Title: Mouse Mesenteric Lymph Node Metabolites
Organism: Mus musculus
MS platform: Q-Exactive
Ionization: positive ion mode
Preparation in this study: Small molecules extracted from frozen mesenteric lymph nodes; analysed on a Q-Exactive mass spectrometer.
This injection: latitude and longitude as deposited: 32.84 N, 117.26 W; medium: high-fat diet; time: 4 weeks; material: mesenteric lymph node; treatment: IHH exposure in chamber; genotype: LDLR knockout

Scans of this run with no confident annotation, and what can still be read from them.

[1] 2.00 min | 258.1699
85.0285 | 999 C4H5O2+
258.1698 | 344 precursor
86.0964 | 174 C5H12N+
104.1069 | 153 C5H14NO+
234.9561 | 118
60.0815 | 108 C3H10N+
199.0995 | 98
84.0812 | 45 C5H10N+
129.1034 | 43
69.0705 | 38
70.0658 | 38
97.0658 | 31
72.0815 | 29
86.0327 | 26
111.0462 | 21
Call: Best ion formula, uncertain: C13H24NO4+.

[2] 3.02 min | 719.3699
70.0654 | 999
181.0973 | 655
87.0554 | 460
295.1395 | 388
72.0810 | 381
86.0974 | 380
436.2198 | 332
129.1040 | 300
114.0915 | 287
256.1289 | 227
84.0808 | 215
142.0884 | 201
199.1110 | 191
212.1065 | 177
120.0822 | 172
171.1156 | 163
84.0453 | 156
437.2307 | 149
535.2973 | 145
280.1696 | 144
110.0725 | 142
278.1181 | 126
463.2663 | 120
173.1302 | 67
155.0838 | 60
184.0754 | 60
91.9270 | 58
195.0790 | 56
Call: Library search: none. No formula scored well. Low-mass fragments fit 87.0554 C3H7N2O+, 86.0974 C5H12N+, 84.0808 C5H10N+, 84.0453 C4H6NO+, 72.0810 C4H10N+, 70.0654 C4H8N+. Commonly read as 84.0808 (lysine or pipecolate immonium), 84.0453 (glutamate or glutamine fragment), 70.0654 (proline immonium), though other structures fit.

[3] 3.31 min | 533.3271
126.0221 | 999 C2H8NO3S+
480.2882 | 246
337.2512 | 178
462.2769 | 150
481.2899 | 126
355.2705 | 124
86.0974 | 116 C5H12N+
319.2479 | 98
159.1184 | 94
161.1339 | 51
70.0658 | 40
208.0665 | 39
463.2762 | 35
199.1501 | 32
72.0815 | 32
173.1344 | 30
504.5600 | 29
338.2594 | 29
128.0188 | 27
84.0816 | 25
277.2522 | 25
127.0270 | 25
147.1176 | 23
295.1676 | 22
Call: Likely taurohyocholic acid, CC(CCC(=O)NCCS(=O)(=O)O)C1CCC2C3C(O)C(O)C4CC(O)CCC4(C)C3CCC12C or a close isomer (C26H45NO7S, [M+NH4]+). Likely class: Steroids and steroid derivatives.
Candidates for C26H45NO7S [M+NH4]+, with the chance of each: taurohyocholic acid, CC(CCC(=O)NCCS(=O)(=O)O)C1CCC2C3C(O)C(O)C4CC(O)CCC4(C)C3CCC12C 0.40 | CC(CCC(=O)NCCS(=O)(=O)O)C1CCC2C3(O)CCC4CC(O)CCC4(C)C3CC(O)C12C 0.16 | CC(CCC(=O)NCCS(=O)(=O)O)C1CCC2(O)C3C(O)CC4CC(O)CCC4(C)C3CCC12C 0.07 | CC(CCC(=O)NCCS(=O)(=O)O)C1CCC2C3C(O)CC4CC(O)CCC4(C)C3(O)CCC12C 0.04 | not listed 0.33

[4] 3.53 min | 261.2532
216.1959 | 999 C12H26NO2+
163.1482 | 426
181.1617 | 396
198.1884 | 342
57.0707 | 124 C4H9+
81.0706 | 119 C6H9+
83.0862 | 109 C6H11+
181.1469 | 97
199.1721 | 95
149.0257 | 94
217.2015 | 90
84.9604 | 81
93.0705 | 78 C7H9+
97.1020 | 72 C7H13+
121.1017 | 64 C9H13+
69.0711 | 63 C5H9+
101.0608 | 56 C5H9O2+
95.0860 | 51 C7H11+
57.0333 | 43 C3H5O+
57.9539 | 41
55.0264 | 41
Call: Best ion formula, uncertain: C14H33N2O2+.

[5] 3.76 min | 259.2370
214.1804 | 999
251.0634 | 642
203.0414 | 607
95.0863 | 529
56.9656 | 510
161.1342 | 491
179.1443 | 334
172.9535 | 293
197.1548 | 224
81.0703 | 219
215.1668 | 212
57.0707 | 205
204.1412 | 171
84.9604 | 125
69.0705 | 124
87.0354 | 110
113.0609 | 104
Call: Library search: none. No formula scored well. Neutral losses: C2H7N to 214.1804. Low-mass fragments fit 69.0705 C5H9+, 57.0707 C4H9+.

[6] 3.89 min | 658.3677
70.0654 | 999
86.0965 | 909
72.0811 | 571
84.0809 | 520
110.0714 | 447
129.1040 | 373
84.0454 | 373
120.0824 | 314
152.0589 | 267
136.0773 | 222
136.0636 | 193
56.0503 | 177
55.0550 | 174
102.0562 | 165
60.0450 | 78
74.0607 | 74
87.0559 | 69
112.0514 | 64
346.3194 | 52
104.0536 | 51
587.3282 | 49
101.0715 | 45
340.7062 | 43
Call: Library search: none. No formula scored well. Low-mass fragments fit 87.0559 C3H7N2O+, 86.0965 C5H12N+, 84.0809 C5H10N+, 84.0454 C4H6NO+, 74.0607 C3H8NO+, 72.0811 C4H10N+, 70.0654 C4H8N+, 60.0450 C2H6NO+, 56.0503 C3H6N+, 55.0550 C4H7+. Commonly read as 86.0965 (leucine or isoleucine immonium), 84.0809 (lysine or pipecolate immonium), 84.0454 (glutamate or glutamine fragment), though other structures fit.

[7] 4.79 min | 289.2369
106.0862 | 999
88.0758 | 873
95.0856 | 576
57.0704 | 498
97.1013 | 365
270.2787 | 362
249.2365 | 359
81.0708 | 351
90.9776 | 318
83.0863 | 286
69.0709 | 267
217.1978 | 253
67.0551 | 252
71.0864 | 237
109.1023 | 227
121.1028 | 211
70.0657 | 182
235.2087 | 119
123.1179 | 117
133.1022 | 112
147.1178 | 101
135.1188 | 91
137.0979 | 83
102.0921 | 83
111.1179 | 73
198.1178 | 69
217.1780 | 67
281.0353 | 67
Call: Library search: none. No formula scored well. Low-mass fragments fit 111.1179 C8H15+, 97.1013 C7H13+, 88.0758 C4H10NO+, 83.0863 C6H11+, 81.0708 C6H9+, 71.0864 C5H11+, 70.0657 C4H8N+, 69.0709 C5H9+, 67.0551 C5H7+, 57.0704 C4H9+. Commonly read as 70.0657 (proline immonium), though other structures fit.

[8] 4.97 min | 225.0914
197.0964 | 999 C14H13O+
105.0336 | 391 C7H5O+
165.0722 | 316
225.0913 | 253 precursor
198.1000 | 182
161.9696 | 146
83.0858 | 109
69.0702 | 101
109.1014 | 98
117.9811 | 94
57.0707 | 88
97.1022 | 82
95.0865 | 80
71.0864 | 77
156.9776 | 75
93.0709 | 73 C7H9+
165.0569 | 65
107.0865 | 65
81.0706 | 64
91.0551 | 64 C7H7+
166.0760 | 58
155.9765 | 56
149.1342 | 52
132.9681 | 34
135.1184 | 34
191.1812 | 32
67.0550 | 31
201.9757 | 31
Call: Best ion formula, uncertain: C15H13O2+. This spectrum alone may not be enough to confirm it.
